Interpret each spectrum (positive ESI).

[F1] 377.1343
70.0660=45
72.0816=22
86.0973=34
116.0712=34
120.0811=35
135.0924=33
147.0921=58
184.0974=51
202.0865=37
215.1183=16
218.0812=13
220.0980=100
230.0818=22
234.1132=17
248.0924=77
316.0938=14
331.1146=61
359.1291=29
Tentative composition C18H21N2O7+. Retention 556 s.
Fragment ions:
  70.0660: C4H8N+
  72.0816: C4H10N+
  86.0973: C5H12N+
  116.0712: C5H10NO2+
  120.0811: C8H10N+
  135.0924: C8H11N2+
  147.0921: C9H11N2+
  184.0974: C9H14NO3+
  202.0865: C12H12NO2+
  215.1183: C13H15N2O+
  218.0812: C12H12NO3+
  220.0980: C12H14NO3+
  230.0818: C13H12NO3+
  234.1132: C13H16NO3+
  248.0924: C13H14NO4+

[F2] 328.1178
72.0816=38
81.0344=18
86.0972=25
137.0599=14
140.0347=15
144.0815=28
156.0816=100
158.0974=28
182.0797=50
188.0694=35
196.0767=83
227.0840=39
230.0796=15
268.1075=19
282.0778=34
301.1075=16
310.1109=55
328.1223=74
Mass differences fit HCN to 301.1075, C2H6O to 282.0778, C5H8O4 to 196.0767. Fragments with one fitting formula: 158.0974 C11H12N+, 156.0816 C11H10N+, 144.0815 C10H10N+, 140.0347 C6H6NO3+, 86.0972 C5H12N+, 81.0344 C5H5O+, 72.0816 C4H10N+. Commonly read as 86.0972 (leucine or isoleucine immonium), though other structures fit. Formula: undetermined. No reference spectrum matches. Retention 568 s.

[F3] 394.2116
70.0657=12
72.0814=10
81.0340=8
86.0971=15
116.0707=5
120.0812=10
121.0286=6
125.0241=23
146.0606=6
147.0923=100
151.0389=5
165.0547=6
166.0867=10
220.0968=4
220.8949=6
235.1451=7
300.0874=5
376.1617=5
Fragments with one fitting formula: 147.0923 C9H11N2+, 125.0241 C6H5O3+, 120.0812 C8H10N+, 86.0971 C5H12N+, 81.0340 C5H5O+, 72.0814 C4H10N+, 70.0657 C4H8N+. Commonly read as 86.0971 (leucine or isoleucine immonium), though other structures fit. Candidate ion formulas, none certain: C23H28N3O3+, score 0.13. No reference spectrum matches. Retention 556 s.

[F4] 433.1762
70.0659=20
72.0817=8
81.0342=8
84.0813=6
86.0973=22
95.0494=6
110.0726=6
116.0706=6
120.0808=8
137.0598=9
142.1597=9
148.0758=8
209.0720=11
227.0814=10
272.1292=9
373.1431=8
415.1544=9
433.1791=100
Fragments with one fitting formula: 142.1597 C9H20N+, 120.0808 C8H10N+, 116.0706 C5H10NO2+, 95.0494 C6H7O+, 86.0973 C5H12N+, 84.0813 C5H10N+, 81.0342 C5H5O+, 72.0817 C4H10N+, 70.0659 C4H8N+. Commonly read as 120.0808 (phenylalanine immonium), 86.0973 (leucine or isoleucine immonium), 84.0813 (lysine or pipecolate immonium), though other structures fit. Formula: undetermined. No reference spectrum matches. Retention 569 s.

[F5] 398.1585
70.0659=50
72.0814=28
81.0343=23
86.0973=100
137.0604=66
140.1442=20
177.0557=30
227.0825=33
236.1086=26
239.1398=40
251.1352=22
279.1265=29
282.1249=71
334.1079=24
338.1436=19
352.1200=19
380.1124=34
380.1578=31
Fragments with one fitting formula: 140.1442 C9H18N+, 86.0973 C5H12N+, 81.0343 C5H5O+, 72.0814 C4H10N+, 70.0659 C4H8N+. Commonly read as 86.0973 (leucine or isoleucine immonium), 70.0659 (proline immonium), though other structures fit. Formula: undetermined. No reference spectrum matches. Retention 559 s.

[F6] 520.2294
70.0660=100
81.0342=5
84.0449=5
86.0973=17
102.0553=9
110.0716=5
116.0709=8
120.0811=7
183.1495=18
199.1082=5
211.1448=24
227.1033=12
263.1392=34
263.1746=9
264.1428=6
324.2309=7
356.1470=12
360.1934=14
Fragments with one fitting formula: 120.0811 C8H10N+, 116.0709 C5H10NO2+, 102.0553 C4H8NO2+, 86.0973 C5H12N+, 84.0449 C4H6NO+, 70.0660 C4H8N+. Commonly read as 86.0973 (leucine or isoleucine immonium), 70.0660 (proline immonium), though other structures fit. Candidate ion formulas, none certain: C26H38N3O4S2+, score 0.26; C25H34N3O9+, score 0.21. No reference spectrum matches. Retention 555 s.

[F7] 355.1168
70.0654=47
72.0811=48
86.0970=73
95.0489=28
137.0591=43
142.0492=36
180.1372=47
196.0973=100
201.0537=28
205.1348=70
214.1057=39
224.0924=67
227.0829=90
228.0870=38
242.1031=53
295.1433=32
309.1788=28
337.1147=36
Fragments with one fitting formula: 86.0970 C5H12N+, 72.0811 C4H10N+, 70.0654 C4H8N+. Commonly read as 86.0970 (leucine or isoleucine immonium), 70.0654 (proline immonium), though other structures fit. Formula: undetermined. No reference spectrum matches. Retention 566 s.

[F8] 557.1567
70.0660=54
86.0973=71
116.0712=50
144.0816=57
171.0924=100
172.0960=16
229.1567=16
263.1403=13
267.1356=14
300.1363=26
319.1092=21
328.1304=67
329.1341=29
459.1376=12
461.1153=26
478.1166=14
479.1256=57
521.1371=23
Mass differences fit 2 H2O to 521.1371. Fragments with one fitting formula: 171.0924 C11H11N2+, 144.0816 C10H10N+, 116.0712 C5H10NO2+, 86.0973 C5H12N+, 70.0660 C4H8N+. Commonly read as 86.0973 (leucine or isoleucine immonium), 70.0660 (proline immonium), though other structures fit. Formula: undetermined. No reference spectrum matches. Retention 554 s.

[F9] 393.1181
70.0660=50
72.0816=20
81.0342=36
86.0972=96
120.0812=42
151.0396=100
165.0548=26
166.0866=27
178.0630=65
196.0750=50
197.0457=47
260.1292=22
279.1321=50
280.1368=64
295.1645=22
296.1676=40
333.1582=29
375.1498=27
Fragments with one fitting formula: 120.0812 C8H10N+, 86.0972 C5H12N+, 81.0342 C5H5O+, 72.0816 C4H10N+, 70.0660 C4H8N+. Commonly read as 120.0812 (phenylalanine immonium), 86.0972 (leucine or isoleucine immonium), 70.0660 (proline immonium), though other structures fit. Formula: undetermined. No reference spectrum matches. Retention 555 s.

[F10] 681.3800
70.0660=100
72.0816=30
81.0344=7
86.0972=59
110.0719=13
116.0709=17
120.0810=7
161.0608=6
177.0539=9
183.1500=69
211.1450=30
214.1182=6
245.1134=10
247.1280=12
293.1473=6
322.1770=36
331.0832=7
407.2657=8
Fragments with one fitting formula: 120.0810 C8H10N+, 116.0709 C5H10NO2+, 110.0719 C5H8N3+, 86.0972 C5H12N+, 81.0344 C5H5O+, 72.0816 C4H10N+, 70.0660 C4H8N+. Commonly read as 86.0972 (leucine or isoleucine immonium), 70.0660 (proline immonium), though other structures fit. Formula: undetermined. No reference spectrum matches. Retention 555 s.

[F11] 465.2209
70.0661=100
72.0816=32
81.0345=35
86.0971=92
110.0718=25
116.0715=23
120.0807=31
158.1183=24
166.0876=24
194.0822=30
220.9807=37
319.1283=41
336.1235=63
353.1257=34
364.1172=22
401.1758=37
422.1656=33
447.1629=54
Fragments with one fitting formula: 166.0876 C9H12NO2+, 158.1183 C8H16NO2+, 120.0807 C8H10N+, 116.0715 C5H10NO2+, 110.0718 C5H8N3+, 86.0971 C5H12N+, 81.0345 C5H5O+, 72.0816 C4H10N+. Commonly read as 120.0807 (phenylalanine immonium), 110.0718 (histidine immonium), 86.0971 (leucine or isoleucine immonium), though other structures fit. Formula: undetermined. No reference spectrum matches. Retention 559 s.

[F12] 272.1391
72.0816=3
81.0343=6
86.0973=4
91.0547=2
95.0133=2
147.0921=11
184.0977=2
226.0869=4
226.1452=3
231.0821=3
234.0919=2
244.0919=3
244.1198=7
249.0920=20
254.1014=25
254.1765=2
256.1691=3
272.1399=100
Fragments with one fitting formula: 147.0921 C9H11N2+, 95.0133 C5H3O2+, 91.0547 C7H7+, 86.0973 C5H12N+, 81.0343 C5H5O+, 72.0816 C4H10N+. Commonly read as 86.0973 (leucine or isoleucine immonium), though other structures fit. Formula: undetermined. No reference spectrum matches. Retention 560 s.

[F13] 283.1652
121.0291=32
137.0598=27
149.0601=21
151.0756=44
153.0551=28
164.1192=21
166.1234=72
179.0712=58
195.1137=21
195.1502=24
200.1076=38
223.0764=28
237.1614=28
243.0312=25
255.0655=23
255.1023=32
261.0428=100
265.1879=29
Tentative composition C14H23N2O4+. This ion alone may not settle the call. Retention 567 s.
Fragment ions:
  121.0291: C7H5O2+
  137.0598: C8H9O2+
  149.0601: C9H9O2+
  151.0756: C9H11O2+
  153.0551: C8H9O3+
  166.1234: C10H16NO+
  179.0712: C10H11O3+
  195.1137: C10H15N2O2+ loss of C4H8O2
  195.1502: C11H19N2O+ loss of C3H4O3
  200.1076: C13H14NO+ loss of CH9NO3
  237.1614: C13H21N2O2+ loss of CH2O2

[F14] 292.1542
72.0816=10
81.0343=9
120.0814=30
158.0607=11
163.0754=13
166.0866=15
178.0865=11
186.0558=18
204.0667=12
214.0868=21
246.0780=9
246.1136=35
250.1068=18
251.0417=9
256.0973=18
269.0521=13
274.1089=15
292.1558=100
Ion C16H22NO4+, likely [M+H]+ of C16H21NO4; structure open. Retention 561 s.
Candidates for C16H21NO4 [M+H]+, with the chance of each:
  Befunolol, CC(=O)c1cc2cccc(OCC(O)CNC(C)C)c2o1 (0.09)
  CCOC(=O)C=C1NC(C)(C)Cc2cc(OC)c(O)cc21 (0.06)
  other (0.85)
Fragment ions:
  72.0816: C4H10N+
  81.0343: C5H5O+
  120.0814: C8H10N+
  158.0607: C10H8NO+
  163.0754: C10H11O2+
  166.0866: C9H12NO2+
  178.0865: C10H12NO2+
  204.0667: C11H10NO3+ loss of C5H12O
  214.0868: C13H12NO2+ loss of C3H10O2
  246.1136: C14H16NO3+ loss of C2H6O
  292.1558: C16H22NO4+ (precursor)

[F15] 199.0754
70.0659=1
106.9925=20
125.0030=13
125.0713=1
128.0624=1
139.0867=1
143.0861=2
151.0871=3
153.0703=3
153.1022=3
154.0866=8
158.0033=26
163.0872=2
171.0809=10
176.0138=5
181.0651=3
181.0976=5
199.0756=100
Tentative composition C13H11O2+. This spectrum alone may not be enough to confirm it. Retention 566 s.

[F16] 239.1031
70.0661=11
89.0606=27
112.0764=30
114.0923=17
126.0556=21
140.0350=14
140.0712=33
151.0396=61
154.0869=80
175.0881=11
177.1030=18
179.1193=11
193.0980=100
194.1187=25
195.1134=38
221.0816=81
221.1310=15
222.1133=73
Tentative composition C11H15N2O4+. Retention 554 s.
Fragment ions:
  70.0661: C4H8N+
  89.0606: C4H9O2+
  112.0764: C6H10NO+
  114.0923: C6H12NO+
  126.0556: C6H8NO2+
  140.0350: C6H6NO3+ loss of C5H9NO
  140.0712: C7H10NO2+ loss of C4H5NO2
  151.0396: C8H7O3+ loss of C3H8N2O
  154.0869: C8H12NO2+ loss of C3H3NO2
  175.0881: C10H11N2O+ loss of CH2O2 + H2O
  177.1030: C10H13N2O+ loss of CH2O3
  193.0980: C10H13N2O2+ loss of CH2O2
  195.1134: C10H15N2O2+ loss of CO2

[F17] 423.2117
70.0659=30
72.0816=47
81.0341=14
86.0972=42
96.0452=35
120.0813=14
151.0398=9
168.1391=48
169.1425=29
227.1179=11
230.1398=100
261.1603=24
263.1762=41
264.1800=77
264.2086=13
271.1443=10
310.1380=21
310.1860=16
Mass differences fit C6H10O5 to 261.1603. Fragments with one fitting formula: 168.1391 C10H18NO+, 120.0813 C8H10N+, 96.0452 C5H6NO+, 86.0972 C5H12N+, 81.0341 C5H5O+, 72.0816 C4H10N+, 70.0659 C4H8N+. Commonly read as 86.0972 (leucine or isoleucine immonium), 70.0659 (proline immonium), though other structures fit. Formula: undetermined. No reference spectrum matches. Retention 567 s.

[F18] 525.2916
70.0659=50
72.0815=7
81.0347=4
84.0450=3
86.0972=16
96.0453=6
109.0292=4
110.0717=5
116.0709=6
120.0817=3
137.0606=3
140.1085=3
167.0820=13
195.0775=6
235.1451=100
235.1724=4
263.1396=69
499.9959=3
Tentative composition C25H41N4O8+. This ion alone may not settle the call. Retention 555 s.
Fragment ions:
  70.0659: C4H8N+
  72.0815: C4H10N+
  86.0972: C5H12N+
  96.0453: C5H6NO+
  110.0717: C5H8N3+
  116.0709: C5H10NO2+
  167.0820: C8H11N2O2+
  195.0775: C9H11N2O3+
  235.1451: C13H19N2O2+
  263.1396: C14H19N2O3+

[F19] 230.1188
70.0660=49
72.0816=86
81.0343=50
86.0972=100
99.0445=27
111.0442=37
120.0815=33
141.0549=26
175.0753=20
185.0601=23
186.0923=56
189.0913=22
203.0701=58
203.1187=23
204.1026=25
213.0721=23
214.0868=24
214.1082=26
Fragments with one fitting formula: 120.0815 C8H10N+, 99.0445 C5H7O2+, 81.0343 C5H5O+, 72.0816 C4H10N+, 70.0660 C4H8N+. Commonly read as 120.0815 (phenylalanine immonium), 70.0660 (proline immonium), though other structures fit. Formula: undetermined. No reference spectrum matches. Retention 560 s.

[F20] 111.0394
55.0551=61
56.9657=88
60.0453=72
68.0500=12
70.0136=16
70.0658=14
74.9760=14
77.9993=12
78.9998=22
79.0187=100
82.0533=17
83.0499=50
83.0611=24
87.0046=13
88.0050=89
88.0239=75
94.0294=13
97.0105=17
Fragments with one fitting formula: 60.0453 C2H6NO+. Formula: undetermined. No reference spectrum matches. Retention 556 s.

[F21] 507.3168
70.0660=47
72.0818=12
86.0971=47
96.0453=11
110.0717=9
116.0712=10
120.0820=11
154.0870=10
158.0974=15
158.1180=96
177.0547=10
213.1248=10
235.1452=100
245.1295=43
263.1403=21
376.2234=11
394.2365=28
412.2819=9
Tentative composition C26H43N4O6+. This ion alone may not settle the call. Retention 566 s.
Fragment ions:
  70.0660: C4H8N+
  72.0818: C4H10N+
  86.0971: C5H12N+
  96.0453: C5H6NO+
  110.0717: C5H8N3+
  116.0712: C5H10NO2+
  120.0820: C8H10N+
  154.0870: C8H12NO2+
  158.0974: C11H12N+
  158.1180: C8H16NO2+
  177.0547: C10H9O3+
  213.1248: C10H17N2O3+
  235.1452: C13H19N2O2+
  245.1295: C14H17N2O2+
  263.1403: C14H19N2O3+
  376.2234: C20H30N3O4+
  394.2365: C20H32N3O5+
  412.2819: C21H38N3O5+ loss of C5H5NO

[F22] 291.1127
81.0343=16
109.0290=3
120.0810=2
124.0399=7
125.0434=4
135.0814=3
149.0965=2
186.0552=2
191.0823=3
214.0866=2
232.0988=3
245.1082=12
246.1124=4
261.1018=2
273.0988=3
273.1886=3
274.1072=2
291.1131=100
Ion C18H15N2O2+, likely [M+H]+ of C18H14N2O2; structure open. Retention 556 s.
Fragment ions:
  81.0343: C5H5O+
  109.0290: C6H5O2+
  120.0810: C8H10N+
  124.0399: C6H6NO2+
  186.0552: C11H8NO2+
  191.0823: C10H11N2O2+
  214.0866: C13H12NO2+ loss of C5H3N
  245.1082: C17H13N2+ loss of CH2O2
  291.1131: C18H15N2O2+ (precursor)

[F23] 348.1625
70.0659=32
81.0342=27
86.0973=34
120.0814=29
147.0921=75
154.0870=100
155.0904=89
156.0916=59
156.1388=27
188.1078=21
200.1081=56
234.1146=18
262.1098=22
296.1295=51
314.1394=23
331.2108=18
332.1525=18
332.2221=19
Fragments with one fitting formula: 156.1388 C9H18NO+, 154.0870 C8H12NO2+, 147.0921 C9H11N2+, 120.0814 C8H10N+, 86.0973 C5H12N+, 81.0342 C5H5O+, 70.0659 C4H8N+. Commonly read as 120.0814 (phenylalanine immonium), 86.0973 (leucine or isoleucine immonium), 70.0659 (proline immonium), though other structures fit. Formula: undetermined. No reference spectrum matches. Retention 557 s.

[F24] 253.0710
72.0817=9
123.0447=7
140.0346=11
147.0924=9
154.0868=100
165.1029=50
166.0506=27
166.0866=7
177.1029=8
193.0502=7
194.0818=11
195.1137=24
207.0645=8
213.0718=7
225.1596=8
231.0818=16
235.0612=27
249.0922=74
Mass differences fit H2O to 235.0612. Fragments with one fitting formula: 123.0447 C7H7O2+, 72.0817 C4H10N+. Formula: undetermined. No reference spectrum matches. Retention 565 s.

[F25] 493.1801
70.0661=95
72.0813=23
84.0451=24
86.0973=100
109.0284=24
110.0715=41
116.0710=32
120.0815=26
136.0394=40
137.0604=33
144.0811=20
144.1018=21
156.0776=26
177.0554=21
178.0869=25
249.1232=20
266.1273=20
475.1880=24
Fragments with one fitting formula: 156.0776 C6H10N3O2+, 144.0811 C10H10N+, 120.0815 C8H10N+, 116.0710 C5H10NO2+, 110.0715 C5H8N3+, 86.0973 C5H12N+, 84.0451 C4H6NO+, 72.0813 C4H10N+, 70.0661 C4H8N+. Commonly read as 120.0815 (phenylalanine immonium), 110.0715 (histidine immonium), 86.0973 (leucine or isoleucine immonium), though other structures fit. Formula: undetermined. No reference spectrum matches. Retention 560 s.

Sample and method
Source given for the study: cereal vinegar sediment (food)
MS platform: Q Exactive HF-X
Extract: 80% methanol
Material: cereal vinegar sediment
Method: positive mode, HSS T3, Q Exactive HF-X
Dataset: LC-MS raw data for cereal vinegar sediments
Keywords: cereal vinegar sediment, LC-MS
Repository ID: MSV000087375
